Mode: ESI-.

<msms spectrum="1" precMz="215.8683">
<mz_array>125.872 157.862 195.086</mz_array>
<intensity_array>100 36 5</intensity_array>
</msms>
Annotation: Likely inorganic or metal-containing ion. A better scan would help confirm this. Estimated probability 0.78. Retention time: 3.5 min. Energy setting: 25.

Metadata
Organism: Homo sapiens
Mass spectrometer: Thermo Q Exactive Orbitrap
Sample metadata: blank or medium control
Medium: DMEM with 10% fetal bovine serum
Genotype: control shRNA (shNC)
Method: negative ion mode
Material: renal cancer cells
Strain: RCC4
Extract: methanol-chloroform lipid extraction
Project: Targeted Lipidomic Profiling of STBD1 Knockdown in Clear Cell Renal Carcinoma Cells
